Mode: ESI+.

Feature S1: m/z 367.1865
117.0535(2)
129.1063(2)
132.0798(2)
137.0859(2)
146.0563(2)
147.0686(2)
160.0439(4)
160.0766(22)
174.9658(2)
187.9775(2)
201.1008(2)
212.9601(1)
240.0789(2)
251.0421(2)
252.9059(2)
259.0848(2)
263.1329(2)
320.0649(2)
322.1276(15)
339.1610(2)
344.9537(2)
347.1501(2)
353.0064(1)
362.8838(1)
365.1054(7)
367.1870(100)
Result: Likely formula C18H26N2O6 ([M+H]+, ion C18H27N2O6+). A better scan would help confirm this. tR 0.8 min.
Ranked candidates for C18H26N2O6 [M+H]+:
  CN(C)CCc1c[nH]c2ccc(OC3OC(CO)C(O)C(O)C3O)cc12 0.48
  CN(C)CCc1c[nH]c2cc(OC3OC(CO)C(O)C(O)C3O)ccc12 0.17
  none of these 0.35
Fragment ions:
  117.0535 = C5H9O3+
  132.0798 = C9H10N+
  160.0766 = C10H10NO+
  201.1008 = C12H13N2O+ loss of C6H14O5
  322.1276 = C16H20NO6+ loss of C2H7N
  367.1870 = C18H27N2O6+ precursor

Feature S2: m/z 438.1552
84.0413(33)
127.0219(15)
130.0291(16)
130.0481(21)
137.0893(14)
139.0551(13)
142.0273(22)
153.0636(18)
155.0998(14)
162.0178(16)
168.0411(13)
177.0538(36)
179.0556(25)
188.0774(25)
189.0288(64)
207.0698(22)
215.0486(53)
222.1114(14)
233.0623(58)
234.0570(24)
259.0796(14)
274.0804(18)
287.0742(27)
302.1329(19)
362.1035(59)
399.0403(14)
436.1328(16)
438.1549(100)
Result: No annotation. tR 1.4 min.

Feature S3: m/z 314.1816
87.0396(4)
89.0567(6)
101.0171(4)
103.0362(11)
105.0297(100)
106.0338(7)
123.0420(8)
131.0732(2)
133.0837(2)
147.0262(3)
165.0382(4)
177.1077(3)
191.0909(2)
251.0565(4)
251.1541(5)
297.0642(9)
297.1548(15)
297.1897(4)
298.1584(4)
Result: Mass differences fit NH3 to 297.1548. tR 1.5 min.

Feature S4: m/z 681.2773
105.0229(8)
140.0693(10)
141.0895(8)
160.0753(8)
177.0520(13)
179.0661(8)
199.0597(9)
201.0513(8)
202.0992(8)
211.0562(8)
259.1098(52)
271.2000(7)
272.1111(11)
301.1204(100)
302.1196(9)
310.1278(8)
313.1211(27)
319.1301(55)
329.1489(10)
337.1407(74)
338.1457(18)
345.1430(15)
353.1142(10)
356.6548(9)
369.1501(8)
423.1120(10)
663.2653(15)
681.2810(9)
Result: Mass differences fit H2O to 663.2653. Formula candidates: C34H41N4O11+ 0.13. tR 2.4 min.

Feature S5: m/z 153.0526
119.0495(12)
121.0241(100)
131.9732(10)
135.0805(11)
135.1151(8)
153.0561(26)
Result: Best ion formula, uncertain: C6H10NaO3+. tR 2.5 min.
Ranked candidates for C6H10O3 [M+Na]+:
  Methyl levulinate, COC(=O)CCC(C)=O 0.43
  none of these 0.57
Fragment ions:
  121.0241 = C5H6NaO2+ loss of CH4O

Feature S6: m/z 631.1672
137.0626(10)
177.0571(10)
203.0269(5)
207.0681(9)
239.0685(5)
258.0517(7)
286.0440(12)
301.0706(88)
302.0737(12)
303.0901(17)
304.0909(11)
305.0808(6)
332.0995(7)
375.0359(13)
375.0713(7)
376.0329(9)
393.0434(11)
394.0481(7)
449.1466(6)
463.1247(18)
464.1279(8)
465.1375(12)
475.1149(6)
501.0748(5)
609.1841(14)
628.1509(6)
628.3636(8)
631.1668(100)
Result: Tentatively Diosmin, COc1ccc(-c2cc(=O)c3c(O)cc(OC4OC(COC5OC(C)C(O)C(O)C5O)C(O)C(O)C4O)cc3o2)cc1O or a related isomer (C28H32O15, [M+Na]+). A better scan would help confirm this. tR 2.8 min.
Ranked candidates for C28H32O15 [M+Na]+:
  Diosmin, COc1ccc(-c2cc(=O)c3c(O)cc(OC4OC(COC5OC(C)C(O)C(O)C5O)C(O)C(O)C4O)cc3o2)cc1O 0.07
  COc1ccc(-c2cc(=O)c3c(O)cc(OC4OCC(O)(COC5OC(C)C(O)C(O)C5O)C(O)C4O)cc3o2)cc1O 0.06
  COc1ccc(-c2cc(=O)c3c(O)cc(OC4OC(COC5OC(C)C(O)C(O)C5O)C(O)C(O)C4O)c(O)c3o2)cc1 0.04
  COc1ccc(-c2cc(=O)c3c(O)cc(OC4OC(COC5CC(O)C(O)C(CO)O5)C(O)C(O)C4O)cc3o2)cc1O 0.03
  none of these 0.80
Fragment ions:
  301.0706 = C16H13O6+
  303.0901 = C9H19O11+
  463.1247 = C22H23O11+ loss of C6H9NaO4
  475.1149 = C21H24NaO11+ loss of C7H8O4
  631.1668 = C28H32NaO15+ precursor

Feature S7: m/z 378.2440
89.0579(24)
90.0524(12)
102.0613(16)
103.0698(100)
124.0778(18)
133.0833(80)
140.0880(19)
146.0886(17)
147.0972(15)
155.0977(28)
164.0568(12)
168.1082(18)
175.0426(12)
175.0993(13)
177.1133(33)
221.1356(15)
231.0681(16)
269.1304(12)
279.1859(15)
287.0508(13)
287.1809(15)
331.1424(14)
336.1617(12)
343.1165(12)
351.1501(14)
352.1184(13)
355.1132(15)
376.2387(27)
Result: Mass differences fit C3H9NO2 to 287.1809. Low-mass fragments fit 89.0579 C4H9O2+. Possible markers: 89.0579 (polyethylene glycol unit). tR 3.2 min.

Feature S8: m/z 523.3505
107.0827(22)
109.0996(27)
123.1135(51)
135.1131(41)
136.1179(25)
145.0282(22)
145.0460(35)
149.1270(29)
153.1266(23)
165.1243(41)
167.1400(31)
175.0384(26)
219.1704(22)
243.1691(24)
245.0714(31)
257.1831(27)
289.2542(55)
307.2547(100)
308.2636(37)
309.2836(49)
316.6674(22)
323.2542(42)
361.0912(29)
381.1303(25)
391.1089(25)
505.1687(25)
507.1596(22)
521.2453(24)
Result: Low-mass fragments fit 149.1270 C6H17N2O2+. tR 3.4 min.

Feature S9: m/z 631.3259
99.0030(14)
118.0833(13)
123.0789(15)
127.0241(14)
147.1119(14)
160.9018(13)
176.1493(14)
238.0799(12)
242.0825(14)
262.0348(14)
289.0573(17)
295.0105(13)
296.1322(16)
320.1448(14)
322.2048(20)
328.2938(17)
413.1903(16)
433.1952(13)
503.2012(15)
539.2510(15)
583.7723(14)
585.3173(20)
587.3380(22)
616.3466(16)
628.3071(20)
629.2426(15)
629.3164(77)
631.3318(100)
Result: Mass differences fit CO2 to 587.3380, CH2O2 to 585.3173. tR 3.6 min.

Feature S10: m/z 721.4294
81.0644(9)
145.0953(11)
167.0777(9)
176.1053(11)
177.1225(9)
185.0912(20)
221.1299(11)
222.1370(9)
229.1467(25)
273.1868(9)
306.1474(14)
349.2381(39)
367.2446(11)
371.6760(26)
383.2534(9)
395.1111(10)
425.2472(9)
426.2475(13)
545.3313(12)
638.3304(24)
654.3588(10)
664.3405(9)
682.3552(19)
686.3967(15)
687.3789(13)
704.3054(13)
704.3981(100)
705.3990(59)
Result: Best ion formula, uncertain: C34H57N8O9+. This ion alone may not settle the call. tR 4.5 min.
Fragment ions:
  176.1053 = C11H14NO+
  177.1225 = C7H17N2O3+
  185.0912 = C8H13N2O3+
  221.1299 = C17H17+
  654.3588 = C33H48N7O7+ loss of CH9NO2
  687.3789 = C33H51N8O8+ loss of CH6O
  704.3981 = C34H54N7O9+ loss of NH3

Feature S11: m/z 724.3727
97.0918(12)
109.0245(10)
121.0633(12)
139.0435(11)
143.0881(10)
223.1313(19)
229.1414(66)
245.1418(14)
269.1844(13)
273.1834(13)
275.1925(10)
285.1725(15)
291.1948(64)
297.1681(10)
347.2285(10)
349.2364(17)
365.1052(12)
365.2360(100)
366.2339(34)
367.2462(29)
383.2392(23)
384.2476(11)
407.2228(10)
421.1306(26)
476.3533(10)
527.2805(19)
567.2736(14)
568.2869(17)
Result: Best ion formula, uncertain: C33H58NO16+. This ion alone may not settle the call. tR 4.6 min.
Fragment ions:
  121.0633 = C8H9O+
  223.1313 = C13H19O3+
  229.1414 = C12H21O4+
  273.1834 = C18H25O2+
  291.1948 = C18H27O3+
  297.1681 = C16H25O5+
  349.2364 = C21H33O4+
  365.1052 = C14H21O11+
  367.2462 = C21H35O5+
  407.2228 = C19H35O9+
  421.1306 = C17H25O12+
  527.2805 = C27H43O10+ loss of C6H15NO6

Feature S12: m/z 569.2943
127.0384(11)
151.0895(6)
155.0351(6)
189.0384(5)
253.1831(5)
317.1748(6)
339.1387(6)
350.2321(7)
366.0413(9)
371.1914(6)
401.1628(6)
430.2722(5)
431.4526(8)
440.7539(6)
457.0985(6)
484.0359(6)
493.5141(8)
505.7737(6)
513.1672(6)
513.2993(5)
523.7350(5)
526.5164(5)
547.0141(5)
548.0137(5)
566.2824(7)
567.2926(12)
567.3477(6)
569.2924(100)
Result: Best ion formula, uncertain: C27H46NaO11+. The call may need more than this one scan. tR 4.7 min.

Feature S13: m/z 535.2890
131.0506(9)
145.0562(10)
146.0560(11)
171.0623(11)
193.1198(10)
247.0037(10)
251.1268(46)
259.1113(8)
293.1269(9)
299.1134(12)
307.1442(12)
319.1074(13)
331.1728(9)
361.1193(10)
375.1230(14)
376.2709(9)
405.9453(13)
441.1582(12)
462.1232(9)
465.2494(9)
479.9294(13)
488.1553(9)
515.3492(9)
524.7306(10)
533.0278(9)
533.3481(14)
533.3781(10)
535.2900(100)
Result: Best ion formula, uncertain: C27H44NaO9+. This ion alone may not settle the call. tR 5.2 min.

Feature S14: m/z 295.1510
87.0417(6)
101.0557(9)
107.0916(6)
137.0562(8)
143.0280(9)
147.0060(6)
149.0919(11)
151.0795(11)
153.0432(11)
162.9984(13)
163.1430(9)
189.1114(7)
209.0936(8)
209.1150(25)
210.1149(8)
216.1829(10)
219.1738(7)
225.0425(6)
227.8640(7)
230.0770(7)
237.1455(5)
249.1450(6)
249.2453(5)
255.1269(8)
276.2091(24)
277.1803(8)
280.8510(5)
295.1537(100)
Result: Mass differences fit CH2O2 to 249.1450, C6H10O4 to 149.0919. tR 5.4 min.

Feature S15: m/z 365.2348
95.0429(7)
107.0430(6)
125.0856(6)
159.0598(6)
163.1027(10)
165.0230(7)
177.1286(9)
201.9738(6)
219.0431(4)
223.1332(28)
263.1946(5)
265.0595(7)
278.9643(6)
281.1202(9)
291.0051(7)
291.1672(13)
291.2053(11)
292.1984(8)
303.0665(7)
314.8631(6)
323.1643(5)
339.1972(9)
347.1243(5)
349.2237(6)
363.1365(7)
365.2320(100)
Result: Best ion formula, uncertain: C21H33O5+. A better scan would help confirm this. tR 5.9 min.

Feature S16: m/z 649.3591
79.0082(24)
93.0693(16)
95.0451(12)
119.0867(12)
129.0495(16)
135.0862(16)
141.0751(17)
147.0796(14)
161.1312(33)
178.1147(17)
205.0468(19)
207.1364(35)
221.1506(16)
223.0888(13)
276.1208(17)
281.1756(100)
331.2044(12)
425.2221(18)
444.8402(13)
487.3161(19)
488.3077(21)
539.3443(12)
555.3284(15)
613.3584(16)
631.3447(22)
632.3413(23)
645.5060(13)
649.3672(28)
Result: Mass differences fit H2O to 631.3447. Low-mass fragments fit 141.0751 C5H9N4O+. tR 6.6 min.

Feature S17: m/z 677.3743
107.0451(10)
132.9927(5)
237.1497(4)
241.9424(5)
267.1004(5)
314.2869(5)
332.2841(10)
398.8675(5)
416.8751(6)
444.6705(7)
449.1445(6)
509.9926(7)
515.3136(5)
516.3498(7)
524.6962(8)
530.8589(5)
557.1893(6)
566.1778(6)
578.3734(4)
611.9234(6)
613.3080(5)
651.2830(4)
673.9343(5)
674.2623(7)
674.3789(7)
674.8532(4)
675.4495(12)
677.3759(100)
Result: Best ion formula, uncertain: C31H58NaO14+. This ion alone may not settle the call. tR 6.9 min.

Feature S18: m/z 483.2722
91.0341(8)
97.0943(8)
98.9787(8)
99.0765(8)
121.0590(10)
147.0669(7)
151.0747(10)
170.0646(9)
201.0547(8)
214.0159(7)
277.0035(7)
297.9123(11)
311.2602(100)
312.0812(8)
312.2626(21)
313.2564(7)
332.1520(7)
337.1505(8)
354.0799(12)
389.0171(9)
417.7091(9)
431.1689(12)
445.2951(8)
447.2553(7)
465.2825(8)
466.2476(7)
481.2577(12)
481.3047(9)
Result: Formula candidates: C24H39N2O8+ 0.24. tR 7.1 min.

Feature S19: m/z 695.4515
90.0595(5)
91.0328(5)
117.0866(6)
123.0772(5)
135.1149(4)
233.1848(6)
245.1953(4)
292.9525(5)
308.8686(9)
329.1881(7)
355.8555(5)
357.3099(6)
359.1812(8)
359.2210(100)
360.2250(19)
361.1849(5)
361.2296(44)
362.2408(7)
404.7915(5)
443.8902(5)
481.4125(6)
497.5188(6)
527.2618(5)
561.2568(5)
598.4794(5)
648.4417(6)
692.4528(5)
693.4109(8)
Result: Best ion formula, uncertain: C40H64NaO8+. A better scan would help confirm this. tR 7.2 min.
Fragment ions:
  123.0772 = C6H12NaO+
  233.1848 = C14H26NaO+
  357.3099 = C23H42NaO+
  527.2618 = C28H40NaO8+ loss of C12H24

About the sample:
Source: Citrus sinensis
MS platform: maXis 4G
Study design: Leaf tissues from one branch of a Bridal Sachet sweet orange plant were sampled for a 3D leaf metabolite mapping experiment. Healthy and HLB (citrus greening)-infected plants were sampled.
Sample metadata: material: leaf; extract: ethanol (100%)
Title: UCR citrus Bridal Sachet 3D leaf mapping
Keywords: citrus, orange, HLB, greening, leaf
